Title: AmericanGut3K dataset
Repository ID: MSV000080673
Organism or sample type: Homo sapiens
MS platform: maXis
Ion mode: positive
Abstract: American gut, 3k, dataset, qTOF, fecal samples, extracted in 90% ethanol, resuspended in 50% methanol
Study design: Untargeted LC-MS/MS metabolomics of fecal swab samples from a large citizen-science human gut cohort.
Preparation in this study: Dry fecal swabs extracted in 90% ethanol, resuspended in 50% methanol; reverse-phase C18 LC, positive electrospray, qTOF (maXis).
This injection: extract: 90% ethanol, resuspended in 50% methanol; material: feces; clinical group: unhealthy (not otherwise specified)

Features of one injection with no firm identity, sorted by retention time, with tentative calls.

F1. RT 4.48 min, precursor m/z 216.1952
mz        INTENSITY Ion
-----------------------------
87.0438   8         C4H7O2+ loss of C8H19N
104.0709  3         C4H10NO2+ loss of C8H16
132.8951  3
134.9311  3
140.8480  5
143.0118  4
151.1181  5
152.8970  4
156.0995  4
156.1741  13        C10H22N+ loss of C2H4O2
157.0970  3
174.1856  58        C10H24NO+ loss of C2H2O
175.1867  4
197.1889  4
198.1862  8
199.1269  3
216.1957  100       C12H26NO2+ (precursor)
ID: Ion C12H26NO2+, likely [M+H]+ of C12H25NO2; structure open. A better scan would help confirm this.
Candidates for C12H25NO2 [M+H]+, with the chance of each: CC(=O)NCCCCCCCCCCO (in silico), p=13%; CCCCCCCCN(CCO)C(C)=O (in silico), p=4%; not listed, p=83%

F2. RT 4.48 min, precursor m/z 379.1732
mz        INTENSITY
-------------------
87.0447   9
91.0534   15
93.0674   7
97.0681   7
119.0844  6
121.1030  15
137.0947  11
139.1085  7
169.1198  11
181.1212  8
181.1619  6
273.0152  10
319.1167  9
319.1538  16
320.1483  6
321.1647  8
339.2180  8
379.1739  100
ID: Composition C18H28NaO7+; not identified further. A better scan would help confirm this.

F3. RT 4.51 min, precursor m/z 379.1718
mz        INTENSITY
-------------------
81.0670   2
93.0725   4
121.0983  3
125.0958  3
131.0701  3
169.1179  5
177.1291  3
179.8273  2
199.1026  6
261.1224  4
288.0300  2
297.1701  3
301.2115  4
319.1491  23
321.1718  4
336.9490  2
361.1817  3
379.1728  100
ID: Ion formula probably C18H28NaO7+.

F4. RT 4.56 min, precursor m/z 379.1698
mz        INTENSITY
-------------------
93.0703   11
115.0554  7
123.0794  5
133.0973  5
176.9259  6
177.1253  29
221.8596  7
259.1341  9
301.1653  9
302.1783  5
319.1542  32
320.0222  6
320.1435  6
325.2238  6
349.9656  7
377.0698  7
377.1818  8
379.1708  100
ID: Ion formula probably C18H28NaO7+. A better scan would help confirm this.

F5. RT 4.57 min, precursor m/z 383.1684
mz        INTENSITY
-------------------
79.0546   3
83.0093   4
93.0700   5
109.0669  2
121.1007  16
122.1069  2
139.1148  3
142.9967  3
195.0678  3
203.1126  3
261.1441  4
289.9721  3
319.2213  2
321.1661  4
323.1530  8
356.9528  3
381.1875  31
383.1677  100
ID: Ion formula probably C17H28NaO8+. A better scan would help confirm this.

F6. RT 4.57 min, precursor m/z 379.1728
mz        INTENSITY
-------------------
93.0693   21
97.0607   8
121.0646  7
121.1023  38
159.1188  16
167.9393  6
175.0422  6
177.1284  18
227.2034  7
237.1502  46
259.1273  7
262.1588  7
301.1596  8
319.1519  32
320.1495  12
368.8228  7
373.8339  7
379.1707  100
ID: Losses from the precursor: C2H4O2 to 319.1519. Fragments with one fitting formula: 93.0693 C7H9+. Formula: undetermined. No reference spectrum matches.

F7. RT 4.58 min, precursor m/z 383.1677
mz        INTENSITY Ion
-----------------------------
83.0098   4         C2H4NaO2+
87.0422   3
89.0637   2
95.0849   2         C7H11+
107.0826  2
121.1002  13        C9H13+
142.0707  2
156.9776  2
198.9637  2
249.8956  2
261.1502  4
263.1236  2         C13H20NaO4+ loss of C4H8O4
323.1498  14        C17H23O6+ loss of H5NaO2
324.1575  2         C17H24O6+•
335.2224  2
339.9890  2
381.1812  7
383.1672  100       C17H28NaO8+ (precursor)
ID: Ion formula probably C17H28NaO8+.

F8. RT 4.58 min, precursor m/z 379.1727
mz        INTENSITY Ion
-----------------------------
79.0523   6
80.0597   6
93.0695   14        C7H9+
117.0721  6
121.1007  48        C9H13+
135.1172  7         C10H15+
159.1145  8
177.1300  21
178.1318  10
237.1463  21        C12H22NaO3+ loss of C6H6O4
238.1511  6
241.1440  15        C13H21O4+ loss of C5H7NaO3
242.1459  7
261.1451  5         C14H22NaO3+ loss of C4H6O4
263.1211  7
301.1583  8
319.1523  42
379.1724  100       C18H28NaO7+ (precursor)
ID: Ion formula probably C18H28NaO7+.

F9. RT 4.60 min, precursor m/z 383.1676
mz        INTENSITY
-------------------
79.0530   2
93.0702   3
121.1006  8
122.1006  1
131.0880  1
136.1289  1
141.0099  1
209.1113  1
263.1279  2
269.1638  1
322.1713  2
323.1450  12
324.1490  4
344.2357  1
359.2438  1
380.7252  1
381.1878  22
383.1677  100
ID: Ion formula probably C17H28NaO8+. A better scan would help confirm this.

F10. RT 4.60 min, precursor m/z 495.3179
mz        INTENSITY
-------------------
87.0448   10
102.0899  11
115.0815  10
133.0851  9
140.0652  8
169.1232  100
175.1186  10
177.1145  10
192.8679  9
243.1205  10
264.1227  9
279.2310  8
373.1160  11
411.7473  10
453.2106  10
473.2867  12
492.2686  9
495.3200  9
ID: Ion formula probably C28H44N2NaO4+. This ion alone may not settle the call.

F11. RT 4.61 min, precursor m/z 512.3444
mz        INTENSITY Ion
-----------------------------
87.0425   6
89.0599   18
117.0858  6
133.0899  20
146.1065  6
169.1217  100       C10H17O2+
170.1254  28
215.0791  6
221.1376  8
224.0625  6
301.2005  10        C16H29O5+
339.1914  5         C17H27N2O5+ loss of C8H19N3O
378.6734  6
392.1808  5
494.5569  6
495.3151  37        C25H43N4O6+ loss of NH3
496.3148  12        C24H42N5O6+ loss of CH4
497.9461  8
ID: Ion formula probably C25H46N5O6+. The call may need more than this one scan.

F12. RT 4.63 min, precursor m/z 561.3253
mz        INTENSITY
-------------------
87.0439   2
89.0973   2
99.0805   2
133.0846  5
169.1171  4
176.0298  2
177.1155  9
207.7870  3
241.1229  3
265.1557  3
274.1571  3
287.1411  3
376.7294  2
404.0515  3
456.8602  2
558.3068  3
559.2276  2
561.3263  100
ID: Fragments with one fitting formula: 99.0805 C6H11O+, 87.0439 C4H7O2+. Formula: undetermined. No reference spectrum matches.

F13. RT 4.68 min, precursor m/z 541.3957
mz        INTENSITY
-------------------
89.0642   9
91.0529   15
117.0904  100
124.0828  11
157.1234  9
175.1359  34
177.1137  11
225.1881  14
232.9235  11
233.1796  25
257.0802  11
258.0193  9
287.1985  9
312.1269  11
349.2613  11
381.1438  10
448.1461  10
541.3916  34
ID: [M+H]+ of C27H56O10, probably PPG (9), CC(O)COC(C)COC(C)COC(C)COC(C)COC(C)COC(C)COC(C)COC(C)CO.

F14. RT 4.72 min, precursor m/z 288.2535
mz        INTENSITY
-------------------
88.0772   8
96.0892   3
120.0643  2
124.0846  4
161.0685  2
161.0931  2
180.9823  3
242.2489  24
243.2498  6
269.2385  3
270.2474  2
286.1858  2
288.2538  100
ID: Composition C16H34NO3+; not identified further. A better scan would help confirm this.

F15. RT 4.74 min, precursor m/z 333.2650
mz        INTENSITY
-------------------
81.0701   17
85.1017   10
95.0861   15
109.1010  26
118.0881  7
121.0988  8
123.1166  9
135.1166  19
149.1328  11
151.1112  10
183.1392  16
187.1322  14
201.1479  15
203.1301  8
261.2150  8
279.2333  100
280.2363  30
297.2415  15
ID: Ion C18H37O5+, likely [M+H]+ of C18H36O5; structure open.

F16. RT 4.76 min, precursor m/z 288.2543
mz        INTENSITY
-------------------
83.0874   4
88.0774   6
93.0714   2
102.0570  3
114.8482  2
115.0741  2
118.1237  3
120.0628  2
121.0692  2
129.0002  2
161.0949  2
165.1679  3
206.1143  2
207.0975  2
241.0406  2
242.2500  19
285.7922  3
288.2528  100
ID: Ion formula probably C16H34NO3+.

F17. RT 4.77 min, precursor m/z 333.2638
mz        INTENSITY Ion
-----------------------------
81.0702   12        C6H9+
85.0656   8         C5H9O+
85.1035   7
95.0883   7
121.1008  15        C9H13+
135.1147  10
145.1241  8
153.1294  9
169.1225  16        C10H17O2+ loss of C8H20O3
183.1376  24        C11H19O2+ loss of C7H18O3
187.1392  13
199.1349  8
201.1605  13
233.2339  7
243.2122  16
279.2317  100       C18H31O2+ loss of 3 H2O
280.2321  16
297.2391  14
ID: Ion C18H37O5+, likely [M+H]+ of C18H36O5; structure open. A better scan would help confirm this.
Candidates for C18H36O5 [M+H]+, with the chance of each: Isophloionolic acid, O=C(O)CCCCCCCC(O)C(O)CCCCCCCCO, p=13%; 9,10,13-trihydroxystearic acid, CCCCCC(O)CCC(O)C(O)CCCCCCCC(=O)O, p=5%; 9,10,12-trihydroxyoctadecanoic acid, CCCCCCC(O)CC(O)C(O)CCCCCCCC(=O)O, p=4%; not listed, p=78%

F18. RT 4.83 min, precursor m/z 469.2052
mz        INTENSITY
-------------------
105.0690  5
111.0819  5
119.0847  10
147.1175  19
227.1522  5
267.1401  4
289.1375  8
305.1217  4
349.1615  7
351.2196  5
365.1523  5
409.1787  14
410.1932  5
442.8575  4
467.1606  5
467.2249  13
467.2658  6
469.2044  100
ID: Ion formula probably C21H34NaO10+. A better scan would help confirm this.

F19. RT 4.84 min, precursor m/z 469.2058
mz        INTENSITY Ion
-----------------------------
101.0591  3         C5H9O2+
105.0710  12        C5H10FO+
115.0545  5
119.0842  6
147.1178  27        C8H16FO+
164.0483  3
165.1281  7
229.1205  3
289.0607  3         C14H10FN2O4+ loss of C8H18F2N2
349.1622  6
363.2209  3
365.2085  3
407.2085  3         C20H28FN4O4+ loss of C2F2
409.1816  12        C20H24F3N4O2+ loss of C2H4O2
410.1866  6
411.1968  3         C20H26F3N4O2+ loss of C2H2O2
467.2245  11
469.2059  100       C22H28F3N4O4+ (precursor)
ID: Ion formula probably C22H28F3N4O4+.
Candidates for C22H27F3N4O4 [M+H]+, with the chance of each: CC(C)Cc1cccc(COC(=O)N2CC(O)C(O)C(Nc3cncc(C(F)(F)F)n3)C2)c1, p=20%; not listed, p=80%

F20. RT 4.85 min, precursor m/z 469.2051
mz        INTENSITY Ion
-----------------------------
105.0700  4         C8H9+
143.0338  5         C6H7O4+
145.1000  2         C11H13+
147.1173  28        C11H15+
148.1208  4
153.0944  2
225.0067  5
287.1656  2
289.1343  3
349.1649  7         C19H25O6+ loss of C2H9NaO4
350.1682  3
351.2090  2
407.2018  11        C20H32NaO7+ loss of CH2O3
409.1831  12        C19H30NaO8+ loss of C2H4O2
410.1845  4
427.1752  3
467.2283  14
469.2064  100       C21H34NaO10+ (precursor)
ID: Ion formula probably C21H34NaO10+. A better scan would help confirm this.

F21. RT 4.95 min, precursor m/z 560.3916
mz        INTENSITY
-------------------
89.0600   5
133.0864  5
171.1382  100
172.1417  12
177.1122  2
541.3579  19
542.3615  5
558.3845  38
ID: Fragments with one fitting formula: 171.1382 C10H19O2+, 89.0600 C4H9O2+. Formula: undetermined. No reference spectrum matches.

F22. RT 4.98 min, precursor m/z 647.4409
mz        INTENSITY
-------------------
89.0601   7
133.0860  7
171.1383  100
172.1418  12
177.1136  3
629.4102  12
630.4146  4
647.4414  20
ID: Fragments with one fitting formula: 171.1383 C10H19O2+, 89.0601 C4H9O2+. Formula: undetermined. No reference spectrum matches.

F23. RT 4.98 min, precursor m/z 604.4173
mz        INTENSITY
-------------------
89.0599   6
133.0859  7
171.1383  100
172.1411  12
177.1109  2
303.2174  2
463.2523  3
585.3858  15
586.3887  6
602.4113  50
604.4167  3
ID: Fragments with one fitting formula: 171.1383 C10H19O2+, 89.0599 C4H9O2+. Formula: undetermined. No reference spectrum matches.

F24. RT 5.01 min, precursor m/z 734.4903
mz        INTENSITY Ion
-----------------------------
89.0602   6         C4H9O2+ (*CCOCCO)
133.0868  10
171.1384  100       C10H19O2+ (*CCOC(=O)CCCCCCC)
172.1419  8
177.1121  3
717.4635  11        C34H69O15+ loss of NH3
718.4666  3
734.4903  94        C34H72NO15+ (precursor)
ID: [M+NH4]+ of C34H68O15, probably CCCCCCCC(=O)OCCOCCOCCOCCOCCOCCOCCOCCOCCOCCOCCOCCOCCO.
Candidates for C34H68O15 [M+NH4]+, with the chance of each: CCCCCCCC(=O)OCCOCCOCCOCCOCCOCCOCCOCCOCCOCCOCCOCCOCCO, p=74%; CCCCC(CC)C(=O)OCCOCCOCCOCCOCCOCCOCCOCCOCCOCCOCCOCCOCCO, p=4%; not listed, p=22%

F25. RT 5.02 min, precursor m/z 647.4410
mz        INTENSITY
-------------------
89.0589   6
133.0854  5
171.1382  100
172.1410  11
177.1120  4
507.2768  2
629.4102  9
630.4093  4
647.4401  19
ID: Fragments with one fitting formula: 171.1382 C10H19O2+, 89.0589 C4H9O2+. Formula: undetermined. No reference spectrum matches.
